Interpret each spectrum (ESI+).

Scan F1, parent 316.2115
102.091/1000 C5H12NO+, 316.212/453 precursor, 123.117/221 C9H15+, 87.044/92 C4H7O2+, 180.950/61, 268.760/55
Result: Ion formula probably C16H30NO5+. RT = 104 s.
Structure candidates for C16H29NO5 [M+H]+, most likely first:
COC(=O)CCC(=O)OCCN1C(C)(C)CC(O)CC1(C)C, p=26%
none of these, p=74%

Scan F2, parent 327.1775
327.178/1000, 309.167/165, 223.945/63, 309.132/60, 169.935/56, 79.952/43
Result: Ion formula probably C15H28NaO6+. RT = 112 s

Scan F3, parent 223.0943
223.094/1000 precursor, 99.044/369 C5H7O2+, 165.091/313 C10H13O2+, 123.081/209 C8H11O+, 205.123/196, 95.049/158 C6H7O+, 205.084/152 C10H14NaO3+, 71.049/126 C4H7O+, 192.078/117, 149.096/105 C10H13O+
Result: Likely formula C10H16O4 ([M+Na]+, ion C10H16NaO4+). RT = 115 s

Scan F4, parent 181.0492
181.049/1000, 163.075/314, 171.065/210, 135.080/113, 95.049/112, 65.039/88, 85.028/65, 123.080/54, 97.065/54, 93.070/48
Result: Ion formula C9H9O4+; adduct and structure open. RT = 116 s

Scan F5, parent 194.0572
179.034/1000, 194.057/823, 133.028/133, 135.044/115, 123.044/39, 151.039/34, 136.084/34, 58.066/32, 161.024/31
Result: Likely calcium adduct ion: CaC4H14N2O4+. RT = 119 s

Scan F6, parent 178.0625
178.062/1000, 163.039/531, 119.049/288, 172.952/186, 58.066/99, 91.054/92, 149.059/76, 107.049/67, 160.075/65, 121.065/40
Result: Likely calcium adduct ion: CaC4H14N2O3+. RT = 122 s

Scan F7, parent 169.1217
99.044/1000 C5H7O2+, 141.055/206, 71.049/205 C4H7O+, 169.122/115 precursor, 123.080/94 C8H11O+, 151.075/67, 109.028/66, 95.086/60 C7H11+, 111.080/52 C7H11O+, 109.065/51 C7H9O+
Result: Likely formula C10H16O2 ([M+H]+, ion C10H17O2+). RT = 126 s

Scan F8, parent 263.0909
263.091/1000 precursor, 81.034/443 C5H5O+, 245.078/84, 204.077/79, 235.098/68, 139.078/67, 97.036/66, 55.018/58 C3H3O+
Result: Ion formula C14H15O5+; adduct and structure open. This scan alone may not settle the call. RT = 127 s

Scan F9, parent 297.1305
297.131/1000 precursor, 155.031/129 C5H8NaO4+, 239.125/95 C11H20NaO4+, 165.089/79 C8H14NaO2+, 279.122/45, 223.095/26 C10H16NaO4+, 139.036/23 C5H8NaO3+, 246.062/21, 94.123/20, 201.231/19
Result: Likely formula C13H22O6 ([M+Na]+, ion C13H22NaO6+). RT = 127 s

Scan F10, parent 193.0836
193.084/1000 precursor, 161.060/693, 135.080/506 C9H11O+, 133.065/458 C9H9O+, 105.070/424 C8H9+, 133.101/321, 165.127/146, 175.112/135, 93.070/129 C7H9+, 107.085/114 C8H11+
Result: Ion formula probably C9H14NaO3+. This scan alone may not settle the call. RT = 127 s

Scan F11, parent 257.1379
137.060/1000 C8H9O2+, 133.065/678 C9H9O+, 165.091/378 C10H13O2+, 105.070/166 C8H9+, 57.034/67 C3H5O+, 183.101/67 C10H15O3+, 257.137/63 precursor, 163.075/59 C10H11O2+, 175.075/47 C11H11O2+, 221.118/38
Result: Tentatively 2-[4-(3-Hydroxypropyl)-2-methoxyphenoxy]-1,3-propanediol, COc1cc(CCCO)ccc1OC(CO)CO (C13H20O5, [M+H]+). RT = 128 s.
Structure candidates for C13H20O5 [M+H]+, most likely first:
2-[4-(3-Hydroxypropyl)-2-methoxyphenoxy]-1,3-propanediol, COc1cc(CCCO)ccc1OC(CO)CO, p=65%
none of these, p=35%

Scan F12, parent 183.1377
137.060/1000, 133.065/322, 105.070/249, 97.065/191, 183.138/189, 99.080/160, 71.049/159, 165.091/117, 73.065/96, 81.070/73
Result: Likely formula C11H18O2 ([M+H]+, ion C11H19O2+). Much of the strong signal is not assigned to this ion. RT = 128 s

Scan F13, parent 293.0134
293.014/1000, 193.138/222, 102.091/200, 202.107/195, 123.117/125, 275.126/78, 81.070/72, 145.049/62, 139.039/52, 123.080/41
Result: Ion formula C9H10N4NaO2S2+; adduct and structure open. Another ion of the same compound would help confirm this. RT = 132 s

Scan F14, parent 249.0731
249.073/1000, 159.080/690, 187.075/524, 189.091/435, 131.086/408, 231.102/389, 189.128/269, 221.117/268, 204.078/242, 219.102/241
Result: Ion formula probably C11H14NaO5+. Another ion of the same compound would help confirm this. RT = 133 s

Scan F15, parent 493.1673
205.047/1000 C9H10NaO4+, 493.167/700 precursor, 266.077/191, 337.527/89, 269.559/89, 109.740/86, 68.122/75, 62.637/73, 110.662/72, 51.437/53
Result: Likely formula C22H30O11 ([M+Na]+, ion C22H30NaO11+). RT = 133 s.
Structure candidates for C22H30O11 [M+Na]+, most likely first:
COc1cc(C(O)C(CO)Oc2c(OC)cc(C(O)C(O)CO)cc2OC)cc(OC)c1O (in silico), p=17%
none of these, p=83%

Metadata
Organism or sample type: Homo sapiens
Instrument: Q Exactive
Study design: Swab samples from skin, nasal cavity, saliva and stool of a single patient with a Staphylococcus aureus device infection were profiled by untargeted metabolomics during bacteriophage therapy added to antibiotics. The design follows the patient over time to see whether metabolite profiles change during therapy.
Extract: ethanol-water (1:1)
Clinical group: Staphylococcus aureus device infection
Material: nasal cavity swab
Method: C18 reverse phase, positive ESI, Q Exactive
Time: day 9
Treatment: bacteriophage therapy with antibiotics
Data set: Bacteriophage
Tags: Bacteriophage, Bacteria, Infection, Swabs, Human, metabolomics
